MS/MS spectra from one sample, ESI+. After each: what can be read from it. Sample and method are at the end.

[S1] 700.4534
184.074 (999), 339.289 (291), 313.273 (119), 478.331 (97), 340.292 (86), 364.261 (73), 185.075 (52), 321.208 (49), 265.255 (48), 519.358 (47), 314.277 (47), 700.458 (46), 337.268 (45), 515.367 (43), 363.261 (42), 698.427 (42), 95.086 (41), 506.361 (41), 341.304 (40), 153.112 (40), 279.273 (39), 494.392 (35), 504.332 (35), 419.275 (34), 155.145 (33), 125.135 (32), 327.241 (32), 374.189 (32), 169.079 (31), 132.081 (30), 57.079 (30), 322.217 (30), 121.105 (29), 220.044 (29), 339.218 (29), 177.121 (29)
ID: Best ion formula, uncertain: C37H67NO9P+. Observed at 8.0 min.
Peak formulas, by exact mass: 313.273 = C19H37O3+ | 339.289 = C21H39O3+ | 341.304 = C21H41O3+ | 515.367 = C25H56O8P+ | 519.358 = C31H52O4P+ | 700.458 = precursor

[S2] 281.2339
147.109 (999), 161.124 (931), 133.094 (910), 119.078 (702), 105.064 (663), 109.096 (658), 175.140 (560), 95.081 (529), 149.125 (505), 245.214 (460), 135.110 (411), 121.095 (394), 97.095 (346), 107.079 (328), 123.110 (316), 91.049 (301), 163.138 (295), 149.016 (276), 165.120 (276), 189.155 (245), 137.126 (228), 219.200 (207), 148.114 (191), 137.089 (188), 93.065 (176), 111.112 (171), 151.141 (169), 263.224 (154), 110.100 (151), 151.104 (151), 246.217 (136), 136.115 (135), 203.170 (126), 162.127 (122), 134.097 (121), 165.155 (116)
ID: Neutral losses: H2O to 263.224. Observed at 8.7 min.

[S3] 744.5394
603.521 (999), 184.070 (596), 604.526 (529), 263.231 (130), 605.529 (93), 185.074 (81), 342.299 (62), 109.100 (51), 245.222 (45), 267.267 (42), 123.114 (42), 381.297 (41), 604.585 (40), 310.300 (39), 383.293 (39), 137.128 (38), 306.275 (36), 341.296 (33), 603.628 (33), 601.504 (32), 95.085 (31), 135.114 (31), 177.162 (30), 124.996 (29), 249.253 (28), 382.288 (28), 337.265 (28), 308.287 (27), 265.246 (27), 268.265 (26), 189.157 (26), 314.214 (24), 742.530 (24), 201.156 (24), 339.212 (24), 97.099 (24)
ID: Neutral losses: C2H8NO4P to 603.521. Fragments with one fitting formula: 109.100 C8H13+. Observed at 9.2 min.

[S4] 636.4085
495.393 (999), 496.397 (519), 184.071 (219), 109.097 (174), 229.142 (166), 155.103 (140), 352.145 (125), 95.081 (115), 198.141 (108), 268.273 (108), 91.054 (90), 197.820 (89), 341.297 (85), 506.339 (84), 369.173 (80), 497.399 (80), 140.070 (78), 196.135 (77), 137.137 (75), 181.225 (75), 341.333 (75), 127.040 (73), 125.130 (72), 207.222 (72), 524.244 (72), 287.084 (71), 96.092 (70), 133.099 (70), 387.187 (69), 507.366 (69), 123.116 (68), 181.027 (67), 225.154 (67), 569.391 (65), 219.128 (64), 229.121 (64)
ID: Fragments with one fitting formula: 123.116 C9H15+, 91.054 C7H7+. Observed at 8.4 min.

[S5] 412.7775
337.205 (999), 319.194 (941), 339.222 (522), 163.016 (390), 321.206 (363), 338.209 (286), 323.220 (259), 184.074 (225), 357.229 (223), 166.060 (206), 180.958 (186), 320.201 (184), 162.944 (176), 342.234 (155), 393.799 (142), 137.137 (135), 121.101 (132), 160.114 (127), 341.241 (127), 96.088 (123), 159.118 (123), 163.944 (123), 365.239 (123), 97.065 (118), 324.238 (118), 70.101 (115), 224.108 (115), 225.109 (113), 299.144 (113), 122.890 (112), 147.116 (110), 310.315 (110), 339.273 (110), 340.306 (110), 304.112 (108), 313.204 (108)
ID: Fragments with one fitting formula: 147.116 C11H15+, 121.101 C9H13+, 97.065 C6H9O+. Observed at 8.1 min.

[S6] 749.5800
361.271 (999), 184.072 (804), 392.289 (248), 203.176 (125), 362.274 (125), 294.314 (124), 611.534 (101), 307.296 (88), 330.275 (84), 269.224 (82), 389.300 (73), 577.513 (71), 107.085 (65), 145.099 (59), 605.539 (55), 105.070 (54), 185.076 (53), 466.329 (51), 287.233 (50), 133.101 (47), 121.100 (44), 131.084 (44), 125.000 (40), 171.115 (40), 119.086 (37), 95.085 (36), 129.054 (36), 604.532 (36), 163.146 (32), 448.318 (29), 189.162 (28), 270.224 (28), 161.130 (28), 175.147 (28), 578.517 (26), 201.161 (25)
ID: Fragments with one fitting formula: 107.085 C8H11+, 105.070 C8H9+. Candidate ion formulas, none certain: C40H82N2O8P+ 0.33. Observed at 9.0 min.

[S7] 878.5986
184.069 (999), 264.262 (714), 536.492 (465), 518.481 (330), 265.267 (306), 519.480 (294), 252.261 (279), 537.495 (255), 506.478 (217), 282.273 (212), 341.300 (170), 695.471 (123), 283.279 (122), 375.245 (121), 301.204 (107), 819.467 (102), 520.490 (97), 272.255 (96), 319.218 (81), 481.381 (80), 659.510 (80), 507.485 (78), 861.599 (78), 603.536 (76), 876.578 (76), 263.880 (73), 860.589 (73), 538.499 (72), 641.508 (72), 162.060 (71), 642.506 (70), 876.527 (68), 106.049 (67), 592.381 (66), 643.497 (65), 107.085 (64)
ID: Fragments with one fitting formula: 107.085 C8H11+, 106.049 C3H8NO3+. Observed at 9.2 min.

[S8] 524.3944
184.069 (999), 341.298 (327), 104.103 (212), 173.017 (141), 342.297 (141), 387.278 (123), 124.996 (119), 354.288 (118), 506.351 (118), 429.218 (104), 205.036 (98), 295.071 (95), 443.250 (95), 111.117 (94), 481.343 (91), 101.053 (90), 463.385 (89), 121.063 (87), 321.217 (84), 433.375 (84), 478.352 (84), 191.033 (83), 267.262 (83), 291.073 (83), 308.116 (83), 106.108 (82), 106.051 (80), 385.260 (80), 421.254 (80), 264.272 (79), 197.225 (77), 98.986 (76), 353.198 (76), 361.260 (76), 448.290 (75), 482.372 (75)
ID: Fragments with one fitting formula: 111.117 C8H15+. Observed at 8.8 min.

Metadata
Sample origin: Homo sapiens
Acquired on: maXis
Material: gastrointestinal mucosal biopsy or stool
Method: organic extract, maXis
Project: Human dataset
